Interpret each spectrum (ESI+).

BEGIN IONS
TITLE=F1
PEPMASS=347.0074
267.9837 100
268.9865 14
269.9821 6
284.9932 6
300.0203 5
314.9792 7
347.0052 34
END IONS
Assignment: Likely inorganic or metal-containing ion. (p = 0.80). RT 8.9 min.

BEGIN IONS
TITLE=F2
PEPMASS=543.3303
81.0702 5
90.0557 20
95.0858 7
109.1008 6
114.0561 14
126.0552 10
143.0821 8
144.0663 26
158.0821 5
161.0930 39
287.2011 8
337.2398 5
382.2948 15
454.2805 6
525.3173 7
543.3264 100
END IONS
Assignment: C27H47N2O9+; most likely C27H46N2O9 as [M+H]+. No structure assigned. (p = 0.86). RT 8.9 min.
Annotated peaks: 543.3264 = precursor; 525.3173 = C27H45N2O8+ (loss of H2O); 454.2805 = C24H40NO7+ (loss of C3H7NO2); 382.2948 = C22H40NO4+; 287.2011 = C19H27O2+; 161.0930 = C6H13N2O3+; 158.0821 = C7H12NO3+; 144.0663 = C6H10NO3+; 143.0821 = C6H11N2O2+; 126.0552 = C6H8NO2+; 114.0561 = C5H8NO2+; 109.1008 = C8H13+; 95.0858 = C7H11+; 90.0557 = C3H8NO2+; 81.0702 = C6H9+

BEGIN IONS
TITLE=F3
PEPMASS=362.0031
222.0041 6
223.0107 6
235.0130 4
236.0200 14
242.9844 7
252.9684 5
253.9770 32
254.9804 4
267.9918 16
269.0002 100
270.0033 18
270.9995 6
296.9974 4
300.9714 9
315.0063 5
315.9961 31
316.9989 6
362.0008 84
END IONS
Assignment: Likely metal adduct ion. (p = 0.56). RT 9.6 min.

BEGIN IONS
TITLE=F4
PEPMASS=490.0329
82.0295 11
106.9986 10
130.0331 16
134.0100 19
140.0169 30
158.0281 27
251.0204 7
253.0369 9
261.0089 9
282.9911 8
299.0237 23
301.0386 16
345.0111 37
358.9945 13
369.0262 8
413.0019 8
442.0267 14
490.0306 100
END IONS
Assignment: Precursor loses CH4S to 442.0267. Small ions: 82.0295 C4H4NO+. RT 10.2 min.

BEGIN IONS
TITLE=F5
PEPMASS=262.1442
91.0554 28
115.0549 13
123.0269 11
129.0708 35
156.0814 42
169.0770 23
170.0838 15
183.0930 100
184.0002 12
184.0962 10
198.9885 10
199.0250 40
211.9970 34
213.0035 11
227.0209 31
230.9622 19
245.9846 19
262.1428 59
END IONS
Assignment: Small ions: 156.0814 C11H10N+, 129.0708 C10H9+, 115.0549 C9H7+. RT 10.5 min.

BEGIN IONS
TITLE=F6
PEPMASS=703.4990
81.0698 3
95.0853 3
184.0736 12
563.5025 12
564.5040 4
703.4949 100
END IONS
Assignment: Small ions: 95.0853 C7H11+, 81.0698 C6H9+. RT 16.9 min.

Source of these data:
Species: Burkholderia cenocepacia
MS platform: impact II
Sample metadata: method: positive mode, impact II; genotype: wild type; strain: J2315; medium: synthetic CF sputum medium (SCFM2)
Data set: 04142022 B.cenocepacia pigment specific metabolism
